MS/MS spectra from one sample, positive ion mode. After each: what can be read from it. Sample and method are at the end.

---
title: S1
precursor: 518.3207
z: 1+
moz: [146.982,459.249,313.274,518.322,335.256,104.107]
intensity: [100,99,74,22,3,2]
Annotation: A weak lead: LPC 16:0, C24H50NO7P, [M+Na]+. Confidence 0.64. Retention 428 s.
Peak formulas, by exact mass: 146.982 C2H5NaO4P+; 313.274 C19H37O3+; 459.249 C21H41NaO7P+ (loss of C3H9N); 518.322 C24H50NNaO7P+ (precursor)

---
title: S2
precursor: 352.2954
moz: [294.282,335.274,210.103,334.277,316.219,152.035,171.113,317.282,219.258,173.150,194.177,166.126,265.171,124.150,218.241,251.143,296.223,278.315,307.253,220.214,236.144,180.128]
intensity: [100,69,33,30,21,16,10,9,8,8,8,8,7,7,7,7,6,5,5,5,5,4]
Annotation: Composition C20H38N3O2+; not identified further. A better scan would help confirm this. Retention 301 s.

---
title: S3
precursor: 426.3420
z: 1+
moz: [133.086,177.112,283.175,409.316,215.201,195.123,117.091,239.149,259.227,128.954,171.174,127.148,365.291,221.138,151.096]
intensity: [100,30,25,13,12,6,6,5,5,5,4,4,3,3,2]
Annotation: [M+NH4]+ of C21H44O7; best candidate, uncertain: CCCCCCCCCOCCOCCOCCOCCOCCOCCO. Confidence 0.53. Retention 324 s.
Candidates for C21H44O7 [M+NH4]+, with the chance of each: CCCCCCCCCOCCOCCOCCOCCOCCOCCO (0.53); CC(C)CCCCCCOCCOCCOCCOCCOCCOCCO (in silico) (0.03); not listed (0.44)
Peak formulas, by exact mass: 117.091 C6H13O2+; 133.086 C6H13O3+; 177.112 C8H17O4+; 195.123 C8H19O5+; 215.201 C13H27O2+; 239.149 C10H23O6+ (loss of C11H25NO); 283.175 C12H27O7+ (loss of C9H21N); 409.316 C21H45O7+ (loss of NH3)

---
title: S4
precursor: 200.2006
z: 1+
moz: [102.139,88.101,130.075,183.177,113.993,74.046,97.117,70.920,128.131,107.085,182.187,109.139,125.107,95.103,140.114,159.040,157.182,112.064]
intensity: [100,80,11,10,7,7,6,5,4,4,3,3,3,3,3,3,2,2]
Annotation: Tentative composition C12H26NO+. Much of the strong signal is not assigned to this ion. Retention 364 s.

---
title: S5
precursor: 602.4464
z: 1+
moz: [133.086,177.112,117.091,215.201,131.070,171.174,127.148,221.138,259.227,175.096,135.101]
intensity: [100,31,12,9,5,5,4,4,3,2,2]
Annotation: [M+NH4]+ of C29H60O11; best candidate, uncertain: CCCCCCCCCOCCOCCOCCOCCOCCOCCOCCOCCOCCOCCO. Likely class: Organooxygen compounds. Confidence 0.62. Retention 299 s.
Candidates for C29H60O11 [M+NH4]+, with the chance of each: CCCCCCCCCOCCOCCOCCOCCOCCOCCOCCOCCOCCOCCO (0.62); not listed (0.38)
Peak formulas, by exact mass: 117.091 C6H13O2+; 127.148 C9H19+; 131.070 C6H11O3+; 133.086 C6H13O3+; 171.174 C11H23O+; 177.112 C8H17O4+; 215.201 C13H27O2+; 221.138 C10H21O5+

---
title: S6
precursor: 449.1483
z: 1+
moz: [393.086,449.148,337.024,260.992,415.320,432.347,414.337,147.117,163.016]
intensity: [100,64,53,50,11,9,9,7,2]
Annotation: Precursor loses C4H8 to 393.086. Low-mass fragments fit 147.117 C11H15+. Retention 304 s.

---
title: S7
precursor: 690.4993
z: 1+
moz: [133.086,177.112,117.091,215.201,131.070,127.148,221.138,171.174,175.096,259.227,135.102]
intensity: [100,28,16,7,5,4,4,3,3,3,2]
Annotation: [M+NH4]+ of C33H68O13; best candidate, uncertain: CCCCCCCCCOCCOCCOCCOCCOCCOCCOCCOCCOCCOCCOCCOCCO. Confidence 0.68. Retention 292 s.
Candidates for C33H68O13 [M+NH4]+, with the chance of each: CCCCCCCCCOCCOCCOCCOCCOCCOCCOCCOCCOCCOCCOCCOCCO (0.68); not listed (0.32)
Peak formulas, by exact mass: 117.091 C6H13O2+; 131.070 C6H11O3+; 133.086 C6H13O3+; 177.112 C8H17O4+; 215.201 C13H27O2+

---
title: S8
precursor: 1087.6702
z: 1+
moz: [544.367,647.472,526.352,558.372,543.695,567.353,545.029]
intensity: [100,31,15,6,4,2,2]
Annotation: Composition C56H101N2O14P2+; not identified further. A better scan would help confirm this. Much of the strong signal is not assigned to this ion. Retention 402 s.

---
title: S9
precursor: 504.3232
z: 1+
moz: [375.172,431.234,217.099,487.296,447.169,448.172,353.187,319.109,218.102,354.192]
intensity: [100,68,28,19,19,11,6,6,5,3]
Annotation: Tentative composition C29H47NO4P+. Confidence 0.59. Retention 324 s.
Candidates for C29H43O4P [M+NH4]+, with the chance of each: CC(C)(C)c1cc2c(c(C(C)(C)C)c1)OP(=O)(O)Oc1c(cc(C(C)(C)C)cc1C(C)(C)C)C2 (0.47); not listed (0.53)
Peak formulas, by exact mass: 217.099 C10H18O3P+; 319.109 C17H20O4P+ (loss of C12H27N); 353.187 C19H30O4P+ (loss of C10H17N); 375.172 C21H28O4P+ (loss of C8H19N); 431.234 C25H36O4P+ (loss of C4H11N); 487.296 C29H44O4P+ (loss of NH3)

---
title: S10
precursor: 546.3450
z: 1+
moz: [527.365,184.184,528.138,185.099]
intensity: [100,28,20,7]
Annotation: Tentative composition C28H51NO7P+. What was isolated is the M+2 isotope of that ion. Retention 399 s.

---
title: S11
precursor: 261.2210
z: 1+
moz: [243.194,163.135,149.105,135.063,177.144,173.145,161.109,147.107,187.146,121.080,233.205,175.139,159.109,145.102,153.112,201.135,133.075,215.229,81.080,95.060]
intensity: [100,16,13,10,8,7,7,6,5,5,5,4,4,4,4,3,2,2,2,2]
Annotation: Composition C18H29O+; not identified further. A better scan would help confirm this. Much of the strong signal is not assigned to this ion. Retention 304 s.

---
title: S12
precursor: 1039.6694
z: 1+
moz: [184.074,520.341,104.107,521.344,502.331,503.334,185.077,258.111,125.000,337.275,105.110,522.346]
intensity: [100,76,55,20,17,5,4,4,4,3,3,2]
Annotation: Tentative composition C52H101N2O14P2+. Confidence 0.84. Retention 406 s.
Peak formulas, by exact mass: 104.107 C5H14NO+; 184.074 C5H15NO4P+; 502.331 C33H44NO3+

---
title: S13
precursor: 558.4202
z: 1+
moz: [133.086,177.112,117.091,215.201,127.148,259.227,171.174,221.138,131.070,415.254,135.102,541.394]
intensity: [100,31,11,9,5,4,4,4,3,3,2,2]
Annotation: [M+NH4]+ of C27H56O10; best candidate, uncertain: CCCCCCCCCOCCOCCOCCOCCOCCOCCOCCOCCOCCO. Confidence 0.62. Retention 302 s.
Candidates for C27H56O10 [M+NH4]+, with the chance of each: CCCCCCCCCOCCOCCOCCOCCOCCOCCOCCOCCOCCO (0.62); not listed (0.38)
Peak formulas, by exact mass: 117.091 C6H13O2+; 127.148 C9H19+; 133.086 C6H13O3+; 171.174 C11H23O+; 177.112 C8H17O4+; 215.201 C13H27O2+; 221.138 C10H21O5+; 259.227 C15H31O3+

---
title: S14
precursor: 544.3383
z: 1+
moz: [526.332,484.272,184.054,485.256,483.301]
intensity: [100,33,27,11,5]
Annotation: Tentative composition C28H51NO7P+. A better scan would help confirm this. Retention 409 s.

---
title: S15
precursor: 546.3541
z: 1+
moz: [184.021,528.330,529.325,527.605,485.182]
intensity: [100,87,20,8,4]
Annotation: Tentative composition C28H53NO7P+. A better scan would help confirm this. Much of the strong signal is not assigned to this ion. Retention 420 s.

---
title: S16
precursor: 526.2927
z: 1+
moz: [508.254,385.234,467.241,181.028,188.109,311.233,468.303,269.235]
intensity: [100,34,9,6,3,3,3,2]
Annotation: Tentative composition C27H45NO7P+. A better scan would help confirm this. Retention 401 s.

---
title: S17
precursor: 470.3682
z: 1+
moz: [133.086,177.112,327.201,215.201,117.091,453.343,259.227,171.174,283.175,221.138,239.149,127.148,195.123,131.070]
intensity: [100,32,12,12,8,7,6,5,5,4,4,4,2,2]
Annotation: [M+NH4]+ of C23H48O8; best candidate, uncertain: CCCCCCCCCOCCOCCOCCOCCOCCOCCOCCO. Confidence 0.54. Retention 312 s.
Candidates for C23H48O8 [M+NH4]+, with the chance of each: CCCCCCCCCOCCOCCOCCOCCOCCOCCOCCO (0.54); not listed (0.46)
Peak formulas, by exact mass: 117.091 C6H13O2+; 127.148 C9H19+; 133.086 C6H13O3+; 171.174 C11H23O+; 177.112 C8H17O4+; 215.201 C13H27O2+; 221.138 C10H21O5+; 239.149 C10H23O6+; 283.175 C12H27O7+ (loss of C11H25NO); 327.201 C14H31O8+ (loss of C9H21N); 453.343 C23H49O8+ (loss of NH3)

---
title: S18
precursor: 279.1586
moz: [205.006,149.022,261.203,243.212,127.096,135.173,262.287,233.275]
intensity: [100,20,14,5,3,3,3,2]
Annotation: Composition C16H23O4+; not identified further. A better scan would help confirm this. Much of the strong signal is not assigned to this ion. Retention 367 s.

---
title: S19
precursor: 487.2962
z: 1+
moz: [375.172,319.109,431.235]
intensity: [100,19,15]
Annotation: [M+H]+ of C29H43O4P; best candidate, uncertain: CC(C)(C)c1cc2c(c(C(C)(C)C)c1)OP(=O)(O)Oc1c(cc(C(C)(C)C)cc1C(C)(C)C)C2. Confidence 0.54. Retention 327 s.
Candidates for C29H43O4P [M+H]+, with the chance of each: CC(C)(C)c1cc2c(c(C(C)(C)C)c1)OP(=O)(O)Oc1c(cc(C(C)(C)C)cc1C(C)(C)C)C2 (0.54); CC(C)(C)c1ccc2c(C(C)(C)C)c1Cc1c(C(C)(C)C)ccc(c1C(C)(C)C)OP(=O)(O)O2 (0.04); COP1(=O)Oc2c(cc(C(C)(C)C)cc2C(C)(C)C)-c2cc(C(C)(C)C)cc(C(C)(C)C)c2O1 (0.04); CC(C)(C)c1cc2c(c(C(C)(C)C)c1)Cc1c(cc(C(C)(C)C)cc1C(C)(C)C)OP(=O)(O)O2 (0.04); not listed (0.34)
Peak formulas, by exact mass: 319.109 C17H20O4P+ (loss of C12H24); 375.172 C21H28O4P+ (loss of C8H16); 431.235 C25H36O4P+ (loss of C4H8)

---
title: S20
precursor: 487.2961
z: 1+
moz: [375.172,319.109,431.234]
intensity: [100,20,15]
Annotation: [M+H]+ of C29H43O4P; best candidate, uncertain: CC(C)(C)c1cc2c(c(C(C)(C)C)c1)OP(=O)(O)Oc1c(cc(C(C)(C)C)cc1C(C)(C)C)C2. Confidence 0.54. Retention 354 s.
Candidates for C29H43O4P [M+H]+, with the chance of each: CC(C)(C)c1cc2c(c(C(C)(C)C)c1)OP(=O)(O)Oc1c(cc(C(C)(C)C)cc1C(C)(C)C)C2 (0.54); CC(C)(C)c1ccc2c(C(C)(C)C)c1Cc1c(C(C)(C)C)ccc(c1C(C)(C)C)OP(=O)(O)O2 (0.04); COP1(=O)Oc2c(cc(C(C)(C)C)cc2C(C)(C)C)-c2cc(C(C)(C)C)cc(C(C)(C)C)c2O1 (0.04); CC(C)(C)c1cc2c(c(C(C)(C)C)c1)Cc1c(cc(C(C)(C)C)cc1C(C)(C)C)OP(=O)(O)O2 (0.04); not listed (0.34)
Peak formulas, by exact mass: 319.109 C17H20O4P+ (loss of C12H24); 375.172 C21H28O4P+ (loss of C8H16); 431.234 C25H36O4P+ (loss of C4H8)

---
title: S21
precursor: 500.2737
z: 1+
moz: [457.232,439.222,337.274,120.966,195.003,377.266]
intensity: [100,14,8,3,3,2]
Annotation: A weak lead: LPE 18:2, C23H44NO7P, [M+Na]+. Confidence 0.53. Retention 421 s.
Peak formulas, by exact mass: 337.274 C21H37O3+ (loss of C2H7NNaO4P); 439.222 C21H37NaO6P+ (loss of C2H7NO); 457.232 C21H39NaO7P+ (loss of C2H5N)

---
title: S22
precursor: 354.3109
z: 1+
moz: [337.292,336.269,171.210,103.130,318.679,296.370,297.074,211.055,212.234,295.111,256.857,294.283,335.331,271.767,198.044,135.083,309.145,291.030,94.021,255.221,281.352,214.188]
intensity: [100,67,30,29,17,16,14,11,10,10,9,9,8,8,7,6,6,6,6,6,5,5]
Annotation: Tentative composition C20H40N3O2+. A better scan would help confirm this. Much of the strong signal is not assigned to this ion. Retention 307 s.

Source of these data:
Species: Homo sapiens
Preparation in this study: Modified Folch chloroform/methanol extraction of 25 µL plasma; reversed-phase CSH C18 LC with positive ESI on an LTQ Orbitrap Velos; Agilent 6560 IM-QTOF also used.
Sample metadata: method: LC-MS positive mode, Orbitrap Velos, CSH column; extract: modified Folch chloroform/methanol; material: plasma
Dataset: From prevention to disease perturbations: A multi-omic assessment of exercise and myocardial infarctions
